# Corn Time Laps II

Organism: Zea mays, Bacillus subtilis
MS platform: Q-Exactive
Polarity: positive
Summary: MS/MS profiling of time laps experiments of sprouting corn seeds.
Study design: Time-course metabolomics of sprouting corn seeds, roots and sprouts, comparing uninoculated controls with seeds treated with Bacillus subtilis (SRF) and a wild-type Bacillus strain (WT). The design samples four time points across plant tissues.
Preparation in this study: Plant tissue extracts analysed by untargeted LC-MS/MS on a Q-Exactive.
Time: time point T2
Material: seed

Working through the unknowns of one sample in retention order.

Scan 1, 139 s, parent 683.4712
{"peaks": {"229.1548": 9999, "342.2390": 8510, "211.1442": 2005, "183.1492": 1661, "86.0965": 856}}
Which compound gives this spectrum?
Best ion formula, uncertain: C34H63N6O8+.
Annotated peaks: m/z 86.0965 C5H12N+ | m/z 183.1492 C10H19N2O+ | m/z 211.1442 C11H19N2O2+ | m/z 229.1548 C11H21N2O3+ | m/z 342.2390 C17H32N3O4+

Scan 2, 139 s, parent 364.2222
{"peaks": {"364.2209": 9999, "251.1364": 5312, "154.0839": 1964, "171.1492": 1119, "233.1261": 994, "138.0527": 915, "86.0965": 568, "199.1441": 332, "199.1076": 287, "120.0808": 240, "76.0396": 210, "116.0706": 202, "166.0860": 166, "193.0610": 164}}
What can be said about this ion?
Tentatively diprotin A, CCC(C)C(N)C(=O)N1CCCC1C(=O)NC(C(=O)O)C(C)CC or a related isomer (C17H31N3O4, [M+Na]+).
Annotated peaks: m/z 86.0965 C5H12N+ | m/z 120.0808 C8H10N+ | m/z 138.0527 C5H9NNaO2+ | m/z 154.0839 C6H13NNaO2+ | m/z 171.1492 C9H19N2O+ (loss of C8H12NNaO3) | m/z 199.1076 C9H15N2O3+ (loss of C8H16NNaO) | m/z 199.1441 C10H19N2O2+ (loss of C7H12NNaO2) | m/z 233.1261 C11H18N2NaO2+ (loss of C6H13NO2) | m/z 251.1364 C11H20N2NaO3+ (loss of C6H11NO) | m/z 364.2209 precursor
Possible structures for C17H31N3O4 [M+Na]+ (probability): diprotin A, CCC(C)C(N)C(=O)N1CCCC1C(=O)NC(C(=O)O)C(C)CC: 0.19 | something else: 0.81

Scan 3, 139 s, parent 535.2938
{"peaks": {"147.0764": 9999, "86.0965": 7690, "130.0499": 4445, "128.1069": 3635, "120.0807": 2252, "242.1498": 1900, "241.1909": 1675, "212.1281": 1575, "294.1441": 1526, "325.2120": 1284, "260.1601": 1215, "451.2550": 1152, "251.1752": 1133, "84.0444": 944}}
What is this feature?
Best ion formula, uncertain: C23H43N4O10+.
Annotated peaks: m/z 84.0444 C4H6NO+ | m/z 86.0965 C5H12N+ | m/z 120.0807 C8H10N+ | m/z 128.1069 C7H14NO+ | m/z 130.0499 C5H8NO3+ | m/z 147.0764 C5H11N2O3+ | m/z 212.1281 C11H18NO3+ | m/z 241.1909 C13H25N2O2+ | m/z 242.1498 C11H20N3O3+ | m/z 251.1752 C14H23N2O2+ | m/z 260.1601 C11H22N3O4+ | m/z 294.1441 C14H20N3O4+ | m/z 325.2120 C17H29N2O4+

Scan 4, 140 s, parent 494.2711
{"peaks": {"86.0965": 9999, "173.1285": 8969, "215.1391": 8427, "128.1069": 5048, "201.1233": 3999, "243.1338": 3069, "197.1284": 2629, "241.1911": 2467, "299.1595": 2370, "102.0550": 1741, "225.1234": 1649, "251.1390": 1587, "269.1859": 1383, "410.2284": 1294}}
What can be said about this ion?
Likely formula C21H39N3O10 ([M+H]+, ion C21H40N3O10+).
Annotated peaks: m/z 86.0965 C5H12N+ | m/z 102.0550 C4H8NO2+ | m/z 128.1069 C7H14NO+ | m/z 173.1285 C8H17N2O2+ | m/z 197.1284 C10H17N2O2+ | m/z 201.1233 C9H17N2O3+ | m/z 215.1391 C10H19N2O3+ | m/z 225.1234 C11H17N2O3+ | m/z 241.1911 C13H25N2O2+ | m/z 243.1338 C11H19N2O4+ | m/z 251.1390 C13H19N2O3+ | m/z 269.1859 C14H25N2O3+ | m/z 299.1595 C14H23N2O5+ (loss of C7H17NO5) | m/z 410.2284 C20H32N3O6+ (loss of CH8O4)

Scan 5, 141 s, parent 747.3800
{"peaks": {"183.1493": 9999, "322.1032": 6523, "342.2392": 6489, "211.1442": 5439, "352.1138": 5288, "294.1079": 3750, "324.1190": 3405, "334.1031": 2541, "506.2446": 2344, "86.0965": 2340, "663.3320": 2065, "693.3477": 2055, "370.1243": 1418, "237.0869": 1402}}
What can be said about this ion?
Precursor loses 3 H2O to 693.3477. Fragments with one fitting formula: 86.0965 C5H12N+.

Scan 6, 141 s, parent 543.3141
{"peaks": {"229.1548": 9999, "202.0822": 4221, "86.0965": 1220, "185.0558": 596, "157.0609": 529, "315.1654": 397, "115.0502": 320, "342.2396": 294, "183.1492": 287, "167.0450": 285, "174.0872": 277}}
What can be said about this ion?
Likely formula C24H42N6O8 ([M+H]+, ion C24H43N6O8+).
Annotated peaks: m/z 86.0965 C5H12N+ | m/z 157.0609 C6H9N2O3+ | m/z 185.0558 C7H9N2O4+ | m/z 202.0822 C7H12N3O4+ | m/z 229.1548 C11H21N2O3+

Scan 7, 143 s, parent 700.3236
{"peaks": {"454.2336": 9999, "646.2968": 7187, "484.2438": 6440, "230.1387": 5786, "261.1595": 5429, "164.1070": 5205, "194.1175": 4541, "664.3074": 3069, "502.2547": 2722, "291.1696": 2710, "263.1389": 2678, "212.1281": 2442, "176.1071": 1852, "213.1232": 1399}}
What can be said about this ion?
No confident match or formula.

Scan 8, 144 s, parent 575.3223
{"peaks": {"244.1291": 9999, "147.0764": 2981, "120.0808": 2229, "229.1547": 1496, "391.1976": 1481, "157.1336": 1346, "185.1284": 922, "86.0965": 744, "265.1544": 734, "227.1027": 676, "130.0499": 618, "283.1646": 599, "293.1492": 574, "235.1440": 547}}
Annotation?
Fragments with one fitting formula: 147.0764 C5H11N2O3+, 130.0499 C5H8NO3+, 120.0808 C8H10N+, 86.0965 C5H12N+.

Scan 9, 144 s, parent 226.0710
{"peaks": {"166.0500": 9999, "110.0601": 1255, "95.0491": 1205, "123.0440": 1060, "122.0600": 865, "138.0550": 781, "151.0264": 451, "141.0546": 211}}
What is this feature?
[M+H]+ of C10H11NO5; best candidate, uncertain: HDMBOA, COc1ccc2c(c1)OC(O)C(=O)N2OC.
Annotated peaks: m/z 95.0491 C6H7O+ (loss of C4H5NO4) | m/z 110.0601 C6H8NO+ (loss of C4H4O4) | m/z 122.0600 C7H8NO+ (loss of C3H4O4) | m/z 123.0440 C7H7O2+ (loss of C3H5NO3) | m/z 138.0550 C7H8NO2+ (loss of C3H4O3) | m/z 166.0500 C8H8NO3+ (loss of C2H4O2)
Possible structures for C10H11NO5 [M+H]+ (probability): HDMBOA, COc1ccc2c(c1)OC(O)C(=O)N2OC: 0.66 | 4-hydroxy-2,7-dimethoxy-1,4-benzoxazin-3-one, COc1ccc2c(c1)OC(OC)C(=O)N2O: 0.04 | COC(=O)C(=O)Nc1cc(OC)ccc1O (in silico): 0.03 | something else: 0.27

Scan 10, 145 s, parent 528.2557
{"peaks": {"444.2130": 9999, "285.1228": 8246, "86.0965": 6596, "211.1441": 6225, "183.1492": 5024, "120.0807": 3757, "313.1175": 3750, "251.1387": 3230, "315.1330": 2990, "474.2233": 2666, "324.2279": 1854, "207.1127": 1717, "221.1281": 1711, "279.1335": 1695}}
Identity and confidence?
Precursor loses 3 H2O to 474.2233. Fragments with one fitting formula: 120.0807 C8H10N+, 86.0965 C5H12N+.

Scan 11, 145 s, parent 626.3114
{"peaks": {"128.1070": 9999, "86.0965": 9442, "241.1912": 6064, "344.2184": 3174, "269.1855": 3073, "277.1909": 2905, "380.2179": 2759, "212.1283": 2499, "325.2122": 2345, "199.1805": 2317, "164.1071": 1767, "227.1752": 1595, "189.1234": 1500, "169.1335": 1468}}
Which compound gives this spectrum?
Fragments with one fitting formula: 86.0965 C5H12N+.

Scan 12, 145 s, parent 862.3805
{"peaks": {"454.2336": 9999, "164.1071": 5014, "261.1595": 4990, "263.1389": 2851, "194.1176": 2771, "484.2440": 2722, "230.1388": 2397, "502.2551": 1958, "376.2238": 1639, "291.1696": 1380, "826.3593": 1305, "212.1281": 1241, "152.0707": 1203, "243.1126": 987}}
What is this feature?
Precursor loses 2 H2O to 826.3593. Fragments with one fitting formula: 152.0707 C8H10NO2+.

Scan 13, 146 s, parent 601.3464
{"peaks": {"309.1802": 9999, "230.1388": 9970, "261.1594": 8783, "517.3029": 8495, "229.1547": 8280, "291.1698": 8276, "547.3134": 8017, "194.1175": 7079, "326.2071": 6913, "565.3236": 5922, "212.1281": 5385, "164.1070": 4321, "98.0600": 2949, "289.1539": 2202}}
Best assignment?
Best ion formula, uncertain: C28H49N4O10+.
Annotated peaks: m/z 98.0600 C5H8NO+ | m/z 164.1070 C10H14NO+ | m/z 194.1175 C11H16NO2+ | m/z 212.1281 C11H18NO3+ | m/z 229.1547 C11H21N2O3+ | m/z 230.1388 C11H20NO4+ | m/z 261.1594 C15H21N2O2+ | m/z 289.1539 C16H21N2O3+ | m/z 291.1698 C16H23N2O3+ | m/z 309.1802 C16H25N2O4+ | m/z 326.2071 C16H28N3O4+ | m/z 547.3134 C28H43N4O7+ (loss of 3 H2O) | m/z 565.3236 C28H45N4O8+ (loss of 2 H2O)

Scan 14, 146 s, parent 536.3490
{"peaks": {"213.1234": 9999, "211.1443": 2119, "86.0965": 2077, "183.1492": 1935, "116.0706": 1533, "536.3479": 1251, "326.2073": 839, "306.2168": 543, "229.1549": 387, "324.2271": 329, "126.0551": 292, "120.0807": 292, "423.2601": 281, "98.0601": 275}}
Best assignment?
Fragments with one fitting formula: 116.0706 C5H10NO2+, 86.0965 C5H12N+.

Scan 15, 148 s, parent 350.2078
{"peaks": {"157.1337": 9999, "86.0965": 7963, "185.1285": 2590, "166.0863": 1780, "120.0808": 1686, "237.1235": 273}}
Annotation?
[M+H]+ of C18H27N3O4; probably Ile-Ala-Phe, CCC(C)C(N)C(=O)NC(C)C(=O)NC(Cc1ccccc1)C(=O)O or a near isomer. Likely class: Polypeptides.
Annotated peaks: m/z 86.0965 C5H12N+ | m/z 120.0808 C8H10N+ | m/z 157.1337 C8H17N2O+ (loss of C10H11NO3) | m/z 166.0863 C9H12NO2+ (loss of C9H16N2O2) | m/z 185.1285 C9H17N2O2+ (loss of C9H11NO2)
Possible structures for C18H27N3O4 [M+H]+ (probability): Ile-Ala-Phe, CCC(C)C(N)C(=O)NC(C)C(=O)NC(Cc1ccccc1)C(=O)O: 0.73 | Leu-Ala-Phe, CC(C)CC(N)C(=O)NC(C)C(=O)NC(Cc1ccccc1)C(=O)O: 0.06 | something else: 0.21

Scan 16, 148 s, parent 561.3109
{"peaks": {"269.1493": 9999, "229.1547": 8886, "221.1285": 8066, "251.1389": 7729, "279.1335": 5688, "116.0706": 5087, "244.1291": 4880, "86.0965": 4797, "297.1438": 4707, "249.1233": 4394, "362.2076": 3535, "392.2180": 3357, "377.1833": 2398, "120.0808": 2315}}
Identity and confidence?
Fragments with one fitting formula: 120.0808 C8H10N+, 116.0706 C5H10NO2+, 86.0965 C5H12N+.

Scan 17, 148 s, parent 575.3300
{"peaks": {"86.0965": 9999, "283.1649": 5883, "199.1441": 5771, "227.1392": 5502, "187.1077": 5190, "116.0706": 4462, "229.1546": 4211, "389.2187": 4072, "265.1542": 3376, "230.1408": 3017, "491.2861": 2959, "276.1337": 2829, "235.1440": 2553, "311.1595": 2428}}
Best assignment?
Fragments with one fitting formula: 116.0706 C5H10NO2+, 86.0965 C5H12N+.

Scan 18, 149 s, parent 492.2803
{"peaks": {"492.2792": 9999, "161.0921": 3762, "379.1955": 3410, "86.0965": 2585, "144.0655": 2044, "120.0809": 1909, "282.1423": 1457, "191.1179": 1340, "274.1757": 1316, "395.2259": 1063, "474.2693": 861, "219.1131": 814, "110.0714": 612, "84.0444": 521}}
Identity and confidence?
Likely formula C22H39N5O6 ([M+Na]+, ion C22H39N5NaO6+).
Annotated peaks: m/z 84.0444 C4H6NO+ | m/z 86.0965 C5H12N+ | m/z 110.0714 C5H8N3+ | m/z 120.0809 C8H10N+ | m/z 144.0655 C6H10NO3+ | m/z 161.0921 C6H13N2O3+ | m/z 191.1179 C11H15N2O+ | m/z 219.1131 C12H15N2O2+ | m/z 274.1757 C12H24N3O4+ | m/z 395.2259 C17H32N4NaO5+ (loss of C5H7NO) | m/z 474.2693 C22H37N5NaO5+ (loss of H2O) | m/z 492.2792 precursor

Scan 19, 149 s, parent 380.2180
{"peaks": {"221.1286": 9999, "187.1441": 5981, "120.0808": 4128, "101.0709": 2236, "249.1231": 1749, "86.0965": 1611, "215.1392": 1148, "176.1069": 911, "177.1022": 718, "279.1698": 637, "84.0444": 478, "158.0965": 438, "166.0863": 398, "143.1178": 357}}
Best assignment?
Likely formula C19H29N3O5 ([M+H]+, ion C19H30N3O5+). Likely class: Polypeptides.
Annotated peaks: m/z 84.0444 C4H6NO+ | m/z 86.0965 C5H12N+ | m/z 101.0709 C4H9N2O+ | m/z 120.0808 C8H10N+ | m/z 158.0965 C11H12N+ | m/z 176.1069 C11H14NO+ | m/z 177.1022 C10H13N2O+ | m/z 187.1441 C9H19N2O2+ (loss of C10H11NO3) | m/z 215.1392 C10H19N2O3+ (loss of C9H11NO2) | m/z 221.1286 C12H17N2O2+ (loss of C7H13NO3) | m/z 249.1231 C13H17N2O3+ (loss of C6H13NO2) | m/z 279.1698 C15H23N2O3+ (loss of C4H7NO2)
Possible structures for C19H29N3O5 [M+H]+ (probability): Thr-Phe-Ile, CCC(C)C(NC(=O)C(Cc1ccccc1)NC(=O)C(N)C(C)O)C(=O)O: 0.16 | Thr-Phe-Leu, CC(C)CC(NC(=O)C(Cc1ccccc1)NC(=O)C(N)C(C)O)C(=O)O: 0.05 | something else: 0.79

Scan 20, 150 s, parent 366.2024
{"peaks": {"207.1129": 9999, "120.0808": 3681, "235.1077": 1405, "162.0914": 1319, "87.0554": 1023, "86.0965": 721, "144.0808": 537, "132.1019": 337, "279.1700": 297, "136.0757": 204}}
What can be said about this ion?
Likely formula C18H27N3O5 ([M+H]+, ion C18H28N3O5+).
Annotated peaks: m/z 86.0965 C5H12N+ | m/z 87.0554 C3H7N2O+ | m/z 120.0808 C8H10N+ | m/z 144.0808 C10H10N+ | m/z 162.0914 C10H12NO+ | m/z 207.1129 C11H15N2O2+ (loss of C7H13NO3) | m/z 235.1077 C12H15N2O3+ (loss of C6H13NO2)
Possible structures for C18H27N3O5 [M+H]+ (probability): Ser-Phe-Leu, CC(C)CC(NC(=O)C(Cc1ccccc1)NC(=O)C(N)CO)C(=O)O: 0.20 | Ser-Phe-Ile, CCC(C)C(NC(=O)C(Cc1ccccc1)NC(=O)C(N)CO)C(=O)O: 0.14 | something else: 0.66

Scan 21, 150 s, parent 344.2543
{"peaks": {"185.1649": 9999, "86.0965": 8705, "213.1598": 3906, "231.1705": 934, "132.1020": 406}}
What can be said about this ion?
Tentatively Val-Leu-Ile, CCC(C)C(NC(=O)C(CC(C)C)NC(=O)C(N)C(C)C)C(=O)O or a related isomer (C17H33N3O4, [M+H]+).
Annotated peaks: m/z 86.0965 C5H12N+ | m/z 132.1020 C6H14NO2+ | m/z 185.1649 C10H21N2O+ (loss of C7H13NO3) | m/z 213.1598 C11H21N2O2+ (loss of C6H13NO2) | m/z 231.1705 C11H23N2O3+ (loss of C6H11NO)

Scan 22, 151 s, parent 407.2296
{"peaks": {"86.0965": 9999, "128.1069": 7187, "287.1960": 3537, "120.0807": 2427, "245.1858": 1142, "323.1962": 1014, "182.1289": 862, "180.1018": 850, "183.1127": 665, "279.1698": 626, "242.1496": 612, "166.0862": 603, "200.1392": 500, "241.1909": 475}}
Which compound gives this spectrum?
Best ion formula, uncertain: C20H31N4O5+.
Annotated peaks: m/z 86.0965 C5H12N+ | m/z 120.0807 C8H10N+ | m/z 128.1069 C7H14NO+ | m/z 166.0862 C9H12NO2+ | m/z 180.1018 C10H14NO2+ | m/z 182.1289 C9H16N3O+ | m/z 183.1127 C9H15N2O2+ | m/z 200.1392 C9H18N3O2+ | m/z 241.1909 C13H25N2O2+ (loss of C7H6N2O3) | m/z 242.1496 C11H20N3O3+ (loss of C9H11NO2) | m/z 245.1858 C12H25N2O3+ (loss of C8H6N2O2) | m/z 279.1698 C15H23N2O3+ (loss of C5H8N2O2) | m/z 287.1960 C14H27N2O4+ (loss of C6H4N2O) | m/z 323.1962 C17H27N2O4+ (loss of C3H4N2O)

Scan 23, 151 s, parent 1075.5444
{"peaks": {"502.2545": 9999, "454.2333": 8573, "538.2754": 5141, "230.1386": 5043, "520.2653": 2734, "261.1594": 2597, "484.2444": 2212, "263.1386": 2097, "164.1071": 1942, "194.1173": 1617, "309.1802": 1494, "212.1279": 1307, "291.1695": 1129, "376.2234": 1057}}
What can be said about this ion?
Likely formula C26H39N3O9 ([2M+H]+, ion C52H79N6O18+). Another ion of the same compound would help confirm this.
Annotated peaks: m/z 164.1071 C10H14NO+ | m/z 194.1173 C11H16NO2+ | m/z 212.1279 C11H18NO3+ | m/z 230.1386 C11H20NO4+ | m/z 261.1594 C15H21N2O2+ | m/z 263.1386 C14H19N2O3+ | m/z 291.1695 C16H23N2O3+ | m/z 309.1802 C16H25N2O4+ | m/z 376.2234 C20H30N3O4+ | m/z 454.2333 C25H32N3O5+ | m/z 484.2444 C26H34N3O6+

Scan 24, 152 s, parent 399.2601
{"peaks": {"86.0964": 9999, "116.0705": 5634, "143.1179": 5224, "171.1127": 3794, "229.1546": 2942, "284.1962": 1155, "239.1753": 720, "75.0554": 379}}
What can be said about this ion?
Tentatively Ile-Gly-Leu-Pro, CCC(C)C(N)C(=O)NCC(=O)NC(CC(C)C)C(=O)N1CCCC1C(=O)O or a related isomer (C19H34N4O5, [M+H]+).
Annotated peaks: m/z 86.0964 C5H12N+ | m/z 116.0705 C5H10NO2+ | m/z 143.1179 C7H15N2O+ | m/z 171.1127 C8H15N2O2+ | m/z 229.1546 C11H21N2O3+ (loss of C8H14N2O2) | m/z 239.1753 C13H23N2O2+ (loss of C6H12N2O3) | m/z 284.1962 C14H26N3O3+ (loss of C5H9NO2)

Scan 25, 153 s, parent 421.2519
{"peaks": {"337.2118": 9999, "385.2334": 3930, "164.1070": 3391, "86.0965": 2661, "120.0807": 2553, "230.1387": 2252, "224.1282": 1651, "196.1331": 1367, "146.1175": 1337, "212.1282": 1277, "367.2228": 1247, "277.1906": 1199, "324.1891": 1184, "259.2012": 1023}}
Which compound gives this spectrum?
Ranked ion formulas (unconfirmed): C19H37N2O8+, score 0.30. Precursor loses C6H10O5 to 259.2012. Fragments with one fitting formula: 120.0807 C8H10N+, 86.0965 C5H12N+.

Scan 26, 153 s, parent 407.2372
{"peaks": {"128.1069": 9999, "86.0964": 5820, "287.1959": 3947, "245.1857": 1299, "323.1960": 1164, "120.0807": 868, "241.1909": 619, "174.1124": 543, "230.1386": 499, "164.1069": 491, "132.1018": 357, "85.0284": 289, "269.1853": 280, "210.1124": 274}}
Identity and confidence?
Ranked ion formulas (unconfirmed): C18H35N2O8+, score 0.16. Precursor loses C6H10O5 to 245.1857. Fragments with one fitting formula: 120.0807 C8H10N+, 86.0964 C5H12N+.

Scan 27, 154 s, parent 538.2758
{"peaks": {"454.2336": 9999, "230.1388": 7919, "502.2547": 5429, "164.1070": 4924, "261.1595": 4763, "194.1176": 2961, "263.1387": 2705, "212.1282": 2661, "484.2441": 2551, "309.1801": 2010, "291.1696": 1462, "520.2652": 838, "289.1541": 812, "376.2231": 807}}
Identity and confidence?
Likely formula C26H39N3O9 ([M+H]+, ion C26H40N3O9+).
Annotated peaks: m/z 164.1070 C10H14NO+ | m/z 194.1176 C11H16NO2+ | m/z 212.1282 C11H18NO3+ | m/z 230.1388 C11H20NO4+ | m/z 261.1595 C15H21N2O2+ | m/z 263.1387 C14H19N2O3+ | m/z 289.1541 C16H21N2O3+ | m/z 291.1696 C16H23N2O3+ | m/z 309.1801 C16H25N2O4+ | m/z 376.2231 C20H30N3O4+ (loss of C6H10O5) | m/z 454.2336 C25H32N3O5+ (loss of CH8O4) | m/z 484.2441 C26H34N3O6+ (loss of 3 H2O) | m/z 502.2547 C26H36N3O7+ (loss of 2 H2O) | m/z 520.2652 C26H38N3O8+ (loss of H2O)
Possible structures for C26H39N3O9 [M+H]+ (probability): CC(C)CC(NCC(=O)C(O)C(O)C(O)CO)C(=O)N1CCCC1C(=O)NC(Cc1ccccc1)C(=O)O (in silico): 0.11 | CCC(C)C(NCC(=O)C(O)C(O)C(O)CO)C(=O)N1CCCC1C(=O)NC(Cc1ccccc1)C(=O)O (in silico): 0.05 | something else: 0.84

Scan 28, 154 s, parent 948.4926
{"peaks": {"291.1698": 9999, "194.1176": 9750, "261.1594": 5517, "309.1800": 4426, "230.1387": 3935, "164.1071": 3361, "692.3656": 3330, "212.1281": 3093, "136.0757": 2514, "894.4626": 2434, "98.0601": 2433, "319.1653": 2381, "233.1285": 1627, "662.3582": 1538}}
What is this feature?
Precursor loses 3 H2O to 894.4626.

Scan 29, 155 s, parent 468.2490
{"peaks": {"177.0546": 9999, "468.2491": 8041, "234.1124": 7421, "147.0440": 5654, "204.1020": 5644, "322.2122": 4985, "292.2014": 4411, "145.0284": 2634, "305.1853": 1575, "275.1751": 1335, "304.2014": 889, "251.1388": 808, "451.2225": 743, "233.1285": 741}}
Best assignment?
Tentatively COc1cc(C=CC(=O)NCCCNCCCCNC(=O)C=Cc2ccc(O)cc2)ccc1O or a related isomer (C26H33N3O5, [M+H]+).
Annotated peaks: m/z 145.0284 C9H5O2+ | m/z 147.0440 C9H7O2+ | m/z 177.0546 C10H9O3+ | m/z 204.1020 C12H14NO2+ | m/z 233.1285 C13H17N2O2+ | m/z 234.1124 C13H16NO3+ | m/z 251.1388 C13H19N2O3+ | m/z 275.1751 C16H23N2O2+ (loss of C10H11NO3) | m/z 292.2014 C16H26N3O2+ (loss of C10H8O3) | m/z 304.2014 C17H26N3O2+ (loss of C9H8O3) | m/z 305.1853 C17H25N2O3+ (loss of C9H9NO2) | m/z 322.2122 C17H28N3O3+ (loss of C9H6O2) | m/z 451.2225 C26H31N2O5+ (loss of NH3) | m/z 468.2491 precursor
Possible structures for C26H33N3O5 [M+H]+ (probability): COc1cc(C=CC(=O)N(CCCCN)CCCNC(=O)C=Cc2ccc(O)cc2)ccc1O: 0.18 | COc1cc(C=CC(=O)NCCCN(CCCCN)C(=O)C=Cc2ccc(O)cc2)ccc1O: 0.10 | COc1cc(C=CC(=O)NCCCCNCCCNC(=O)C=Cc2ccc(O)cc2)ccc1O: 0.04 | COc1cc(C=CC(=O)NCCCNCCCCNC(=O)C=Cc2ccc(O)cc2)ccc1O: 0.04 | something else: 0.64
